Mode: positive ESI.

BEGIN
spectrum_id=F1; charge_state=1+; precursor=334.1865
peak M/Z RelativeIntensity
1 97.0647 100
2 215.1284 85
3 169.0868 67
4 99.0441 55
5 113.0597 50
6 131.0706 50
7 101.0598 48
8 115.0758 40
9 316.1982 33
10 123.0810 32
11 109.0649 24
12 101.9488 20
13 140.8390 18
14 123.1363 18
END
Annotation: Tentative composition C15H28NO7+. The call may need more than this one scan. Observed at 9.4 min.
Fragment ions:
  215.1284 = C11H19O4+
  169.0868 = C9H13O3+
  131.0706 = C6H11O3+
  123.0810 = C8H11O+
  115.0758 = C6H11O2+
  113.0597 = C6H9O2+
  109.0649 = C7H9O+
  101.0598 = C5H9O2+
  99.0441 = C5H7O2+
  97.0647 = C6H9O+

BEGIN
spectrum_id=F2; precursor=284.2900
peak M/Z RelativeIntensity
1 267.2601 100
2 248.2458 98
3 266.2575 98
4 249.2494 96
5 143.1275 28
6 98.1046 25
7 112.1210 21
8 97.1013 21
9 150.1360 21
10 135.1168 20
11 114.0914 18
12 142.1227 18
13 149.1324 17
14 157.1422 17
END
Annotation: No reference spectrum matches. No confident formula. Observed at 9.6 min.

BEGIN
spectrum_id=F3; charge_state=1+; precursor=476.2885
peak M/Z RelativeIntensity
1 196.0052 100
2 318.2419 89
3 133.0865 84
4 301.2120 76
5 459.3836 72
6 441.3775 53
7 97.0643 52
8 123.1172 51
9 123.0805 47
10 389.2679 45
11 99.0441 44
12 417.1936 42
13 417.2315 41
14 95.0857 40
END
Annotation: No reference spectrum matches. No confident formula. Small ions: 133.0865 C6H13O3+, 123.1172 C9H15+, 123.0805 C8H11O+, 99.0441 C5H7O2+, 95.0857 C7H11+. Observed at 9.5 min.

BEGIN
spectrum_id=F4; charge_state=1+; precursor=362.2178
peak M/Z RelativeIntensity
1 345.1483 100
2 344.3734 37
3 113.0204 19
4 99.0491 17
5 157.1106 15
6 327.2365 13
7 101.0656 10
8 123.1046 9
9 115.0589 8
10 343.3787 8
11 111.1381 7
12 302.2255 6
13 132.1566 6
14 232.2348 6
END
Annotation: The ion is C17H32NO7+. This scan alone may not settle the call. Observed at 9.4 min.

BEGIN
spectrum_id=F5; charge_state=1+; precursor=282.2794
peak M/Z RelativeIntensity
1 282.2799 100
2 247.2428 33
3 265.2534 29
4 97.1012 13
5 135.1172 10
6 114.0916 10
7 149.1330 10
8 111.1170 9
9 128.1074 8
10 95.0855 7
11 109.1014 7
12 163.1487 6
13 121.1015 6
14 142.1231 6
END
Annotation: A weak lead: FA 18:1 amide, C18H35NO, [M+H]+. Observed at 9.9 min.
Fragment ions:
  282.2799 = C18H36NO+ precursor
  265.2534 = C18H33O+
  247.2428 = C18H31+
  149.1330 = C11H17+
  142.1231 = C8H16NO+
  135.1172 = C10H15+
  128.1074 = C7H14NO+
  121.1015 = C9H13+
  114.0916 = C6H12NO+
  111.1170 = C8H15+
  109.1014 = C8H13+
  97.1012 = C7H13+
  95.0855 = C7H11+

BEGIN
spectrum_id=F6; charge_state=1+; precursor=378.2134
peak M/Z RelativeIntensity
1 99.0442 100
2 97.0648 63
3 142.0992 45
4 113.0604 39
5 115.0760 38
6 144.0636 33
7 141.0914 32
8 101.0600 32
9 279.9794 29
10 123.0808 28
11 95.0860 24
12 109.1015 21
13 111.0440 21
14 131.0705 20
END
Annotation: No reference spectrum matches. Formula candidates: C17H32NO8+ (score 0.18, explains 71%). Small ions: 141.0914 C8H13O2+, 131.0705 C6H11O3+, 123.0808 C8H11O+, 115.0760 C6H11O2+, 113.0604 C6H9O2+, 111.0440 C6H7O2+, 109.1015 C8H13+, 101.0600 C5H9O2+, 99.0442 C5H7O2+, 97.0648 C6H9O+, 95.0860 C7H11+. Observed at 9.6 min.

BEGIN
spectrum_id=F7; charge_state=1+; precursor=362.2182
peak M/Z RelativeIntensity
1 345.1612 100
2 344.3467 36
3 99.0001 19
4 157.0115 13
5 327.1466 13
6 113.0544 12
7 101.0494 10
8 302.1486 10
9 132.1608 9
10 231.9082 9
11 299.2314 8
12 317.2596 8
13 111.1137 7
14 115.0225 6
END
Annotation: The ion is C17H32NO7+. This scan alone may not settle the call. Observed at 9.8 min.

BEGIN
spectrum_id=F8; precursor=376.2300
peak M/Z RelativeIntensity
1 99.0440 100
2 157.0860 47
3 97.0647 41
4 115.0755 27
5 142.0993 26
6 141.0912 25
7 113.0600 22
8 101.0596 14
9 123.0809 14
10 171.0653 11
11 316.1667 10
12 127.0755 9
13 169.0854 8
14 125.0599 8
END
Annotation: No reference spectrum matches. Formula candidates: C16H35NNaO7+ (score 0.80, explains 90%). If right, neutral C16H35NO7, [M+Na]+. If C16H35NNaO7+: main product ions: 171.0653 C8H11O4+, 169.0854 C9H13O3+, 157.0860 C8H13O3+, 141.0912 C8H13O2+, 127.0755 C7H11O2+, 125.0599 C7H9O2+, 123.0809 C8H11O+, 115.0755 C6H11O2+, 113.0600 C6H9O2+, 101.0596 C5H9O2+, 99.0440 C5H7O2+, 97.0647 C6H9O+. Observed at 10.0 min.

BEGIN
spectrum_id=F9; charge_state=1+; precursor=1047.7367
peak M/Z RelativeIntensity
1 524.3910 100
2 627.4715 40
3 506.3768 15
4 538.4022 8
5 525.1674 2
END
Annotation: The ion is C52H109N2O14P2+. This scan alone may not settle the call. Some main peaks are unassigned, so the spectrum may be mixed. Observed at 9.1 min.

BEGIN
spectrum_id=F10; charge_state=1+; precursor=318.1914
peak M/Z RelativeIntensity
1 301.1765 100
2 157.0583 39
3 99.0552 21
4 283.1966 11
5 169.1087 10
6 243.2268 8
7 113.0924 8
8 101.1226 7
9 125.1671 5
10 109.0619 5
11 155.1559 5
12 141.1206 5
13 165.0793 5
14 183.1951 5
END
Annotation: The ion is C15H28NO6+. This scan alone may not settle the call. Some main peaks are unassigned, so the spectrum may be mixed. Observed at 9.4 min.

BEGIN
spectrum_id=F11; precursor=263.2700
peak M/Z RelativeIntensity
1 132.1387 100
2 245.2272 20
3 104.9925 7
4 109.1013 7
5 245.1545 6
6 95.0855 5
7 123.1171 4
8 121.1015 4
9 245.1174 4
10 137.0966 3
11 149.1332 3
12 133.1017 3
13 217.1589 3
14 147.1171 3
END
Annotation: Tentative composition C14H35N2O2+. Observed at 9.7 min.
Fragment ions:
  132.1387 = C7H18NO+
  123.1171 = C9H15+
  109.1013 = C8H13+
  95.0855 = C7H11+

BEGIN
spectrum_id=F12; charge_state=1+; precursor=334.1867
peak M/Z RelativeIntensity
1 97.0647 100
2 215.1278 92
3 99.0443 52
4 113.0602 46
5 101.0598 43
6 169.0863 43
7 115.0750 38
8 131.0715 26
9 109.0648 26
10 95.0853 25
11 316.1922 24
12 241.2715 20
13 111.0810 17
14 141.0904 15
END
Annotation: Tentative composition C15H28NO7+. The call may need more than this one scan. Observed at 9.7 min.
Fragment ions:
  215.1278 = C11H19O4+
  169.0863 = C9H13O3+
  141.0904 = C8H13O2+
  115.0750 = C6H11O2+
  113.0602 = C6H9O2+
  111.0810 = C7H11O+
  109.0648 = C7H9O+
  101.0598 = C5H9O2+
  99.0443 = C5H7O2+
  97.0647 = C6H9O+
  95.0853 = C7H11+

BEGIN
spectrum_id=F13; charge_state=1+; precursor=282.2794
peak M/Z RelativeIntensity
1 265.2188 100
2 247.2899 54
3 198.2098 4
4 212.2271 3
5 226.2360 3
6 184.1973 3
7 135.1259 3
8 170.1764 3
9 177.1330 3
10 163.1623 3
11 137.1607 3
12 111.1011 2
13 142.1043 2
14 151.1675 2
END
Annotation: Tentative composition C18H36NO+. This scan alone may not settle the call. Some main peaks are unassigned, so the spectrum may be mixed. Observed at 9.9 min.

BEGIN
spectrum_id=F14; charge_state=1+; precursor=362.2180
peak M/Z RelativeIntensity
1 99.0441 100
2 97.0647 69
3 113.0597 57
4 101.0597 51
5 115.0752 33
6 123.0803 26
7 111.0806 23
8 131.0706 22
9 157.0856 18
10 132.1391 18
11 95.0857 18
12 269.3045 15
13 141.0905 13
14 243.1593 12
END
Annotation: C17H32NO7+; most likely C17H28O7 as [M+NH4]+. No structure assigned. Observed at 9.6 min.
Fragment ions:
  243.1593 = C13H23O4+
  157.0856 = C8H13O3+
  141.0905 = C8H13O2+
  131.0706 = C6H11O3+
  123.0803 = C8H11O+
  115.0752 = C6H11O2+
  113.0597 = C6H9O2+
  111.0806 = C7H11O+
  101.0597 = C5H9O2+
  99.0441 = C5H7O2+
  97.0647 = C6H9O+
  95.0857 = C7H11+

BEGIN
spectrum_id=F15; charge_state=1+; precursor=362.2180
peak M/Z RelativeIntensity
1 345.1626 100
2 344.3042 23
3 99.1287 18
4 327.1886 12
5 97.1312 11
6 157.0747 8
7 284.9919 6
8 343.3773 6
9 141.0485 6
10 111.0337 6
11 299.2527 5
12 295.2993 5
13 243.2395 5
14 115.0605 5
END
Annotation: The ion is C17H32NO7+. This scan alone may not settle the call. Observed at 9.6 min.

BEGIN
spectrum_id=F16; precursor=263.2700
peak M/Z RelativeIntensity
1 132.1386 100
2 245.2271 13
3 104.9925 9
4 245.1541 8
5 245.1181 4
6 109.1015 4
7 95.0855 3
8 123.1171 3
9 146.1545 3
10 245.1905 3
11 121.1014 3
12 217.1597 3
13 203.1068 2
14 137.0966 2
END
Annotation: Tentative composition C14H35N2O2+. Observed at 9.5 min.
Fragment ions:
  132.1386 = C7H18NO+

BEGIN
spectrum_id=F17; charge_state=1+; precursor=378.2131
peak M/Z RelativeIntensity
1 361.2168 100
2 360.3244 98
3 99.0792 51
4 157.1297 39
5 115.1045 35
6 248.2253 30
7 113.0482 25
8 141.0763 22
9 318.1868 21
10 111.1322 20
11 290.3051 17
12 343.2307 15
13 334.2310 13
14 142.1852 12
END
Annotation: Tentative composition C17H32NO8+. This scan alone may not settle the call. Observed at 9.8 min.

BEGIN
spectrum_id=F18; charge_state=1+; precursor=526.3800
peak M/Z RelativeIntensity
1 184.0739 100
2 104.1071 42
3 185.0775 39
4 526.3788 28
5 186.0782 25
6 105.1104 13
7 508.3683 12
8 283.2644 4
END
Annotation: Tentative composition C26H55NO7P+. What was isolated is the M+2 isotope of that ion. Observed at 9.3 min.

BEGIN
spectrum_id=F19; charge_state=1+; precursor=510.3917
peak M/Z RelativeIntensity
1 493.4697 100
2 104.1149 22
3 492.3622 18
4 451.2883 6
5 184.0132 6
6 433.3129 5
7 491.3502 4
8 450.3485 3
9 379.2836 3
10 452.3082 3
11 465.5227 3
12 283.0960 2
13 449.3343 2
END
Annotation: Tentative composition C26H57NO6P+. This scan alone may not settle the call. Observed at 10.0 min.

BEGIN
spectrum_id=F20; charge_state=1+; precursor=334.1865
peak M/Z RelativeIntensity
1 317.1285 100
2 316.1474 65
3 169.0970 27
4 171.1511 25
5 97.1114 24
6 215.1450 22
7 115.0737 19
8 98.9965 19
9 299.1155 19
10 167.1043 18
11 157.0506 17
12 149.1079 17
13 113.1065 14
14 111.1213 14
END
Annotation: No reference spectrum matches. No confident formula. Small ions: 149.1079 C9H13N2+. Observed at 9.4 min.

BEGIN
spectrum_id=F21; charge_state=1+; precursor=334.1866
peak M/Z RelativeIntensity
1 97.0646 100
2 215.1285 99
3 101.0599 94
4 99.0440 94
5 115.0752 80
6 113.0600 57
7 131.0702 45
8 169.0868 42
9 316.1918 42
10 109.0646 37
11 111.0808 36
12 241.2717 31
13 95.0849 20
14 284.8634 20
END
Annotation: Tentative composition C15H28NO7+. The call may need more than this one scan. Observed at 9.6 min.
Fragment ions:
  215.1285 = C11H19O4+
  169.0868 = C9H13O3+
  131.0702 = C6H11O3+
  115.0752 = C6H11O2+
  113.0600 = C6H9O2+
  111.0808 = C7H11O+
  109.0646 = C7H9O+
  101.0599 = C5H9O2+
  99.0440 = C5H7O2+
  97.0646 = C6H9O+
  95.0849 = C7H11+

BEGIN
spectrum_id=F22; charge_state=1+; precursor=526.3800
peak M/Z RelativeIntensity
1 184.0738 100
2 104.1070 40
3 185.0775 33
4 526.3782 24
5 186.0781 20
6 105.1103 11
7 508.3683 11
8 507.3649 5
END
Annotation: Tentative composition C26H55NO7P+. What was isolated is the M+2 isotope of that ion. Observed at 9.1 min.

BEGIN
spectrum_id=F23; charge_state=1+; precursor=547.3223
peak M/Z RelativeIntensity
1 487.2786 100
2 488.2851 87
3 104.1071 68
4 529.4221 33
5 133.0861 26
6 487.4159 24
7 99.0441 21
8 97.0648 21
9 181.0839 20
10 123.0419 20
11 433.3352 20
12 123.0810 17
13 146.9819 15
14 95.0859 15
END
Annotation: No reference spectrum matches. No confident formula. Small ions: 133.0861 C6H13O3+, 123.0810 C8H11O+, 104.1071 C5H14NO+, 99.0441 C5H7O2+, 97.0648 C6H9O+, 95.0859 C7H11+. Observed at 9.5 min.

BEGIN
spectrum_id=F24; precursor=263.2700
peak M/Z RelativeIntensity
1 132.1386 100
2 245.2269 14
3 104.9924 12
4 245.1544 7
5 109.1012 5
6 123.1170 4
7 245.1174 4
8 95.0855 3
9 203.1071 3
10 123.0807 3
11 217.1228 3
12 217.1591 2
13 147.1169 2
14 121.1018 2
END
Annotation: Tentative composition C14H35N2O2+. Observed at 10.0 min.
Fragment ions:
  132.1386 = C7H18NO+
  123.1170 = C9H15+
  109.1012 = C8H13+

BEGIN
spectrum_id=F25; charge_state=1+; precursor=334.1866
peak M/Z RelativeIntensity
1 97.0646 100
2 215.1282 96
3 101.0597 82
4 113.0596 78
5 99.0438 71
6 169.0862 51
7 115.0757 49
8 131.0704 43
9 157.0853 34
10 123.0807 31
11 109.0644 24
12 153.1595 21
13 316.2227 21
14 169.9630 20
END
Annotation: Tentative composition C15H28NO7+. The call may need more than this one scan. Observed at 9.9 min.
Fragment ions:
  215.1282 = C11H19O4+
  169.0862 = C9H13O3+
  157.0853 = C8H13O3+
  131.0704 = C6H11O3+
  123.0807 = C8H11O+
  115.0757 = C6H11O2+
  113.0596 = C6H9O2+
  109.0644 = C7H9O+
  101.0597 = C5H9O2+
  99.0438 = C5H7O2+
  97.0646 = C6H9O+

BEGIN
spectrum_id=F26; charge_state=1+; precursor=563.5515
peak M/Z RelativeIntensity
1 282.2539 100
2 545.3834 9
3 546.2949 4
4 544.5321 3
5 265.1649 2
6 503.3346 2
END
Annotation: Tentative composition C36H71N2O2+. Another ion of the same compound would help confirm this. Observed at 9.7 min.

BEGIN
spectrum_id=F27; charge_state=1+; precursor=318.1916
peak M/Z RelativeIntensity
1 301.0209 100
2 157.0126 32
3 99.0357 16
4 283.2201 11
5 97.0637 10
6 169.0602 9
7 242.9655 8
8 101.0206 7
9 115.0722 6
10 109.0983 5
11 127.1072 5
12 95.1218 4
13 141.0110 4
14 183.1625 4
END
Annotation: The ion is C15H28NO6+. This scan alone may not settle the call. Some main peaks are unassigned, so the spectrum may be mixed. Observed at 9.9 min.

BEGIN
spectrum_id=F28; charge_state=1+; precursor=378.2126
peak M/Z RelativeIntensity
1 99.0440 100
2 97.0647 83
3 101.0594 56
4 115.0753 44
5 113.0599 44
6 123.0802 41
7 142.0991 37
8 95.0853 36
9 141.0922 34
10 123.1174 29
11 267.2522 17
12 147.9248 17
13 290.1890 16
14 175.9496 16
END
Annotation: Tentative composition C17H32NO8+. The call may need more than this one scan. Observed at 9.2 min.
Fragment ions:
  141.0922 = C8H13O2+
  123.1174 = C9H15+
  123.0802 = C8H11O+
  115.0753 = C6H11O2+
  113.0599 = C6H9O2+
  101.0594 = C5H9O2+
  99.0440 = C5H7O2+
  97.0647 = C6H9O+
  95.0853 = C7H11+

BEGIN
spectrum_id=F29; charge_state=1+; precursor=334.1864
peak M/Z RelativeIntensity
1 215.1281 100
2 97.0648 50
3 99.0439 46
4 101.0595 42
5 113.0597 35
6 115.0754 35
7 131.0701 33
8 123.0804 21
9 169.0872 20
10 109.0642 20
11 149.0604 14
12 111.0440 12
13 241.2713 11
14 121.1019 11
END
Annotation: Tentative composition C15H28NO7+. The call may need more than this one scan. Observed at 9.2 min.
Fragment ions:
  215.1281 = C11H19O4+
  149.0604 = C9H9O2+
  131.0701 = C6H11O3+
  123.0804 = C8H11O+
  121.1019 = C9H13+
  115.0754 = C6H11O2+
  113.0597 = C6H9O2+
  111.0440 = C6H7O2+
  109.0642 = C7H9O+
  101.0595 = C5H9O2+
  99.0439 = C5H7O2+
  97.0648 = C6H9O+

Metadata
Organism or sample type: Homo sapiens
Instrument: LTQ Velos ETD
Sample metadata: method: LC-MS/MS lipidomics, positive mode; material: blood plasma
Project: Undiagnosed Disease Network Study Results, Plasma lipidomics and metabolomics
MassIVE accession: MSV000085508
